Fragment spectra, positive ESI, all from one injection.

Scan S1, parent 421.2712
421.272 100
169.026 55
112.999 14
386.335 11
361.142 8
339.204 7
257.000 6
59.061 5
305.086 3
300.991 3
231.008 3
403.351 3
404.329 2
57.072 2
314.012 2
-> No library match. Candidate ion formulas, none certain: C21H42O6P+ (33% of fragment height). tR 3.3 min.

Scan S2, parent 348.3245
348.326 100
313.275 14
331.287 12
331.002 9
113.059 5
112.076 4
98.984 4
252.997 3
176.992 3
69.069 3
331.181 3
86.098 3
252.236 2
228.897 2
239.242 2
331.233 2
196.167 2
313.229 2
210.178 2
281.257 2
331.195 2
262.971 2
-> Ion formula probably C23H42NO+. tR 4.4 min.

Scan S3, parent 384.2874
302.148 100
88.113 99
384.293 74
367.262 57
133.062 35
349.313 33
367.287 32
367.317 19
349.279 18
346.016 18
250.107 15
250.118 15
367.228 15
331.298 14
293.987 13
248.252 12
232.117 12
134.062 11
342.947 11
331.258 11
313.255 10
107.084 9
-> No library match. No confident formula. Neutral losses: NH3 to 367.262. tR 1.3 min.

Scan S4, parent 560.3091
560.314 100 C26H52KNO7P+ precursor
501.238 18 C23H43KO7P+ (C3H9N lost)
543.386 4
162.951 2
525.443 2
543.404 2
525.404 2
540.303 1
500.257 1
261.227 1
133.082 1
543.198 1
-> Tentatively the lipid LPC 18:1 (C26H52NO7P, [M+K]+). Another ion of the same compound would help confirm this. tR 1.6 min.

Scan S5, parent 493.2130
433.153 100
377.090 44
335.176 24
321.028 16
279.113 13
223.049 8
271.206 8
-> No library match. Candidate ion formulas, none certain: C31H29N2O4+ (77% of fragment height). tR 2.1 min.

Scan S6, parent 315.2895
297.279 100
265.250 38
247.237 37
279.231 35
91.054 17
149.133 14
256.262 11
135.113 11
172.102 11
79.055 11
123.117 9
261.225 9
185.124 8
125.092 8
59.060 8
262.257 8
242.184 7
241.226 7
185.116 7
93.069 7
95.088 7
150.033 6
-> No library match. No confident formula. Neutral losses: H2O to 297.279. By mass alone: 93.069 C7H9+, 91.054 C7H7+, 79.055 C6H7+, 59.060 C2H7N2+. Commonly read as 91.054 (benzyl or tropylium), though other structures fit. tR 2.5 min.

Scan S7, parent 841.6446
754.536 100 C42H77NO8P+ (C5H13N lost)
184.072 12 C5H15NO4P+
841.638 7 C47H90N2O8P+ precursor
782.568 5 C44H81NO8P+ (C3H9N lost)
783.576 5
-> Ion formula probably C47H90N2O8P+. tR 5.6 min.

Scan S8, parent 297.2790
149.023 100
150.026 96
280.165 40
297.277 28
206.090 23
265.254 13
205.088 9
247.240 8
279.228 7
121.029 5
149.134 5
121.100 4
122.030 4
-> Ion formula probably C19H37O2+. Another ion of the same compound would help confirm this. Some main peaks are unassigned, so the spectrum may be mixed. tR 2.5 min.

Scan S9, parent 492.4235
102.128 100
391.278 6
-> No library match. Candidate ion formulas, none certain: C27H58NO6+ (56% of fragment height); C31H58NOS+ (45% of fragment height). By mass alone: 102.128 C6H16N+. tR 3.6 min.

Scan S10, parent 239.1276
163.074 100 C10H11O2+ (C3H8O2 lost)
105.031 27
133.081 19
180.982 14
179.125 12
170.077 12
59.060 11
59.050 9
77.041 6
95.087 5
-> Ion formula probably C13H19O4+. The call may need more than this one scan. tR 3.0 min.

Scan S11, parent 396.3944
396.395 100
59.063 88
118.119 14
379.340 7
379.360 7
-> Ion formula probably C24H50N3O+. Another ion of the same compound would help confirm this. tR 4.5 min.

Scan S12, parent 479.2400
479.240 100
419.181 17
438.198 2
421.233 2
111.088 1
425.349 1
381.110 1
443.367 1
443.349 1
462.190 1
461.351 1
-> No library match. Candidate ion formulas, none certain: C22H40O9P+ (41% of fragment height). tR 1.0 min.

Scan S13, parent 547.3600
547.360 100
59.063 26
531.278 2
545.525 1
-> Ion formula probably C27H56KO8+. Another ion of the same compound would help confirm this. tR 2.0 min.

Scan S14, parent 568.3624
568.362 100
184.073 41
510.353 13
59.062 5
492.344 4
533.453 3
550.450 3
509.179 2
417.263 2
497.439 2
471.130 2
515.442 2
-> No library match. Candidate ion formulas, none certain: C27H55NO9P+ (45% of fragment height). tR 2.1 min.

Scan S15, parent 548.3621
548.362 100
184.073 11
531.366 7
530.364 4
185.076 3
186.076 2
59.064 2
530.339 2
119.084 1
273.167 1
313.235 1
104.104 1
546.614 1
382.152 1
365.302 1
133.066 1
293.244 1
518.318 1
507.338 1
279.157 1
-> Ion formula probably C28H53NO7P+. What was isolated is the M+2 isotope of that ion. tR 1.5 min.

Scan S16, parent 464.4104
429.372 100 C29H49O2+ (H2O + NH3 lost)
165.090 93 C10H13O2+
447.288 39
74.097 29
423.326 5
-> Ion formula probably C29H54NO3+. tR 3.6 min.

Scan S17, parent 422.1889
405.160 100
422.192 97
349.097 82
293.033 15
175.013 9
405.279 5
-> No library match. Candidate ion formulas, none certain: C21H26F2N3O4+ (61% of fragment height). Neutral losses: NH3 to 405.160. tR 1.0 min.

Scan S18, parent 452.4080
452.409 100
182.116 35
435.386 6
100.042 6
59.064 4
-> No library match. Candidate ion formulas, none certain: C28H54NO3+ (46% of fragment height). tR 5.6 min.

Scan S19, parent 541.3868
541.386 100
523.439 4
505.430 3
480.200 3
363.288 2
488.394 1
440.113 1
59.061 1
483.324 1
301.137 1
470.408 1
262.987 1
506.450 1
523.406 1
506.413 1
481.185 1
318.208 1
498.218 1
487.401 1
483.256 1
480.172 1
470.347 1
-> Ion formula probably C32H54NaO5+. Another ion of the same compound would help confirm this. tR 1.4 min.

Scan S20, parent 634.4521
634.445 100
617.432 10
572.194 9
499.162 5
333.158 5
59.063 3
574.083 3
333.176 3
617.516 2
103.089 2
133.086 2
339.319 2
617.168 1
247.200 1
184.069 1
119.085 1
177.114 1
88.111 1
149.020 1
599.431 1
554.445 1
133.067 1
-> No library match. No confident formula. By mass alone: 133.086 C6H13O3+, 119.085 C9H11+, 88.111 C5H14N+. Commonly read as 133.086 (polyethylene glycol unit), though other structures fit. tR 3.1 min.

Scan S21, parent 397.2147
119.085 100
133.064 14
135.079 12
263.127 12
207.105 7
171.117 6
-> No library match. No confident formula. By mass alone: 171.117 C13H15+, 119.085 C9H11+. tR 0.8 min.

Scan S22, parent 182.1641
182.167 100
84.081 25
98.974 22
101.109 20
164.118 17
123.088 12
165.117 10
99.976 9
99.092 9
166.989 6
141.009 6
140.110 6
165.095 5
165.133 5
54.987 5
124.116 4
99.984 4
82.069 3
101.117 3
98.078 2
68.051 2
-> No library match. No confident formula. By mass alone: 99.092 C5H11N2+, 84.081 C5H10N+. Commonly read as 84.081 (lysine or pipecolate immonium), though other structures fit. tR 3.6 min.

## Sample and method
Organism: Homo sapiens
Material: plasma
Method: reversed-phase LC-MS QTOF positive mode
Clinical group: Diabetic
Neuropathy: Neuropathy
Title: Metabolomics Workbench ST000744 - GNPS - Metabolomics of intensive weight management clinic (IWMC) weight loss
MassIVE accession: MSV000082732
